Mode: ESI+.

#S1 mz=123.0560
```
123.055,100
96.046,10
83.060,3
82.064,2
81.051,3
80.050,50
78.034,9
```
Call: Precursor loses HCN to 96.046, HNCO to 80.050, CH3NO to 78.034. Assigned ions: 96.046 C5H6NO+, 80.050 C5H6N+. [M+H]+ of C6H6N2O, probably Nicotinamide, NC(=O)c1cccnc1. (p = 0.89). Elutes at 349 s.
Ranked candidates for C6H6N2O [M+H]+: Nicotinamide, NC(=O)c1cccnc1, p=0.89 | none of these, p=0.11

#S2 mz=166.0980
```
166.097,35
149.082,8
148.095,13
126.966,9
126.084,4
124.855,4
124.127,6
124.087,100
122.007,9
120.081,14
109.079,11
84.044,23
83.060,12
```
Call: Precursor loses C2H2O to 124.087. Ion C8H12N3O+, likely [M+H]+ of C8H11N3O; structure open. This scan alone may not settle the call. (p = 0.72). Elutes at 358 s.

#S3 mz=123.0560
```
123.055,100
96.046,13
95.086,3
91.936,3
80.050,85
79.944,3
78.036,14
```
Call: Precursor loses HCN to 96.046, HNCO to 80.050. Assigned ions: 96.046 C5H6NO+, 80.050 C5H6N+. [M+H]+ of C6H6N2O, probably Nicotinamide, NC(=O)c1cccnc1. Class: Pyridines and derivatives. (p = 0.89). Elutes at 354 s.
Ranked candidates for C6H6N2O [M+H]+: Nicotinamide, NC(=O)c1cccnc1, p=0.89 | none of these, p=0.11

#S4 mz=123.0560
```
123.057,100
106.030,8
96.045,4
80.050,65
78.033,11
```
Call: Precursor loses NH3 to 106.030, HNCO to 80.050. [M+H]+ of C6H6N2O, probably Nicotinamide, NC(=O)c1cccnc1. Class: Pyridines and derivatives. (p = 0.89). Elutes at 354 s.
Ranked candidates for C6H6N2O [M+H]+: Nicotinamide, NC(=O)c1cccnc1, p=0.89 | none of these, p=0.11

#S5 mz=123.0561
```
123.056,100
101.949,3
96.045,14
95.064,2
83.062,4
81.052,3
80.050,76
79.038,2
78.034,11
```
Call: Precursor loses HCN to 96.045, HNCO to 80.050, CH3NO to 78.034. Assigned ions: 96.045 C5H6NO+, 80.050 C5H6N+, 78.034 C5H4N+. [M+H]+ of C6H6N2O, probably Nicotinamide, NC(=O)c1cccnc1. Class: Pyridines and derivatives. (p = 0.89). Elutes at 352 s.
Ranked candidates for C6H6N2O [M+H]+: Nicotinamide, NC(=O)c1cccnc1, p=0.89 | none of these, p=0.11

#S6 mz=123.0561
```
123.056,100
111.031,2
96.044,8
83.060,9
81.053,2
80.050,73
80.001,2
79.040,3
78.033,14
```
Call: Precursor loses HNCO to 80.050. Fragment formulas: 96.044 C5H6NO+, 80.050 C5H6N+, 78.033 C5H4N+. [M+H]+ of C6H6N2O, probably Nicotinamide, NC(=O)c1cccnc1. Class: Pyridines and derivatives. (p = 0.89). Elutes at 359 s.
Ranked candidates for C6H6N2O [M+H]+: Nicotinamide, NC(=O)c1cccnc1, p=0.89 | none of these, p=0.11

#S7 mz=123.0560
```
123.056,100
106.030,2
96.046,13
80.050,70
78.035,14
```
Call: Precursor loses HCN to 96.046, HNCO to 80.050, CH3NO to 78.035. Main product ions: 96.046 C5H6NO+, 80.050 C5H6N+, 78.035 C5H4N+. [M+H]+ of C6H6N2O, probably Nicotinamide, NC(=O)c1cccnc1. Class: Pyridines and derivatives. (p = 0.90). Elutes at 356 s.
Ranked candidates for C6H6N2O [M+H]+: Nicotinamide, NC(=O)c1cccnc1, p=0.90 | none of these, p=0.10

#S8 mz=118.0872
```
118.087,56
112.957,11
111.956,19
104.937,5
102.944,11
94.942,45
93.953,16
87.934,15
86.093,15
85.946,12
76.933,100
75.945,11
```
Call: Ion formula probably C5H12NO2+. This scan alone may not settle the call. Some main peaks are unassigned, so the spectrum may be mixed. Elutes at 356 s.

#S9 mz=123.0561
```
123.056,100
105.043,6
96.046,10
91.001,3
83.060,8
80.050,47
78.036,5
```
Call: Precursor loses HCN to 96.046, HNCO to 80.050. [M+H]+ of C6H6N2O, probably Nicotinamide, NC(=O)c1cccnc1. Class: Pyridines and derivatives. This scan alone may not settle the call. (p = 0.83). Elutes at 359 s.
Ranked candidates for C6H6N2O [M+H]+: Nicotinamide, NC(=O)c1cccnc1, p=0.83 | none of these, p=0.17

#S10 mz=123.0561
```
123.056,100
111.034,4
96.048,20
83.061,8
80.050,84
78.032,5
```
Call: Precursor loses HNCO to 80.050. [M+H]+ of C6H6N2O, probably Nicotinamide, NC(=O)c1cccnc1. Class: Pyridines and derivatives. (p = 0.89). Elutes at 351 s.
Ranked candidates for C6H6N2O [M+H]+: Nicotinamide, NC(=O)c1cccnc1, p=0.89 | none of these, p=0.11

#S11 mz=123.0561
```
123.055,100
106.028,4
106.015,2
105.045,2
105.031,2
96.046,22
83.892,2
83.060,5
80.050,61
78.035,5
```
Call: Precursor loses HCN to 96.046, HNCO to 80.050. Main product ions: 106.028 C6H4NO+, 96.046 C5H6NO+, 80.050 C5H6N+, 78.035 C5H4N+. [M+H]+ of C6H6N2O, probably Nicotinamide, NC(=O)c1cccnc1. Class: Pyridines and derivatives. (p = 0.88). Elutes at 361 s.
Ranked candidates for C6H6N2O [M+H]+: Nicotinamide, NC(=O)c1cccnc1, p=0.88 | none of these, p=0.12

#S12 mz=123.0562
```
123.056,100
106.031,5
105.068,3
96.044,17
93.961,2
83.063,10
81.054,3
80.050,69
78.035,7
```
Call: Precursor loses HCN to 96.044, HNCO to 80.050, CH3NO to 78.035. Fragment formulas: 96.044 C5H6NO+, 80.050 C5H6N+. [M+H]+ of C6H6N2O, probably Nicotinamide, NC(=O)c1cccnc1. (p = 0.88). Elutes at 355 s.
Ranked candidates for C6H6N2O [M+H]+: Nicotinamide, NC(=O)c1cccnc1, p=0.88 | none of these, p=0.12

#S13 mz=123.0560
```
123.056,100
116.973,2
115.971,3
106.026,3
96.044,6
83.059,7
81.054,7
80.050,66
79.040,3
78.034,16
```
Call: Precursor loses HNCO to 80.050, CH3NO to 78.034. [M+H]+ of C6H6N2O, probably Nicotinamide, NC(=O)c1cccnc1. Class: Pyridines and derivatives. This scan alone may not settle the call. (p = 0.78). Elutes at 361 s.
Ranked candidates for C6H6N2O [M+H]+: Nicotinamide, NC(=O)c1cccnc1, p=0.78 | none of these, p=0.22

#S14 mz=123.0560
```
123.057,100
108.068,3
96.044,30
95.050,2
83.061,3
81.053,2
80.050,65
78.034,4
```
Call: Precursor loses HCN to 96.044, HNCO to 80.050. [M+H]+ of C6H6N2O, probably Nicotinamide, NC(=O)c1cccnc1. Class: Pyridines and derivatives. This scan alone may not settle the call. (p = 0.83). Elutes at 357 s.
Ranked candidates for C6H6N2O [M+H]+: Nicotinamide, NC(=O)c1cccnc1, p=0.83 | none of these, p=0.17

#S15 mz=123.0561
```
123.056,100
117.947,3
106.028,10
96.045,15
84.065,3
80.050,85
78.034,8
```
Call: Precursor loses HCN to 96.045, HNCO to 80.050. [M+H]+ of C6H6N2O, probably Nicotinamide, NC(=O)c1cccnc1. Class: Pyridines and derivatives. This scan alone may not settle the call. (p = 0.81). Elutes at 360 s.
Ranked candidates for C6H6N2O [M+H]+: Nicotinamide, NC(=O)c1cccnc1, p=0.81 | none of these, p=0.19

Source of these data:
MS platform: maXis
Sample: run type: blank
Dataset: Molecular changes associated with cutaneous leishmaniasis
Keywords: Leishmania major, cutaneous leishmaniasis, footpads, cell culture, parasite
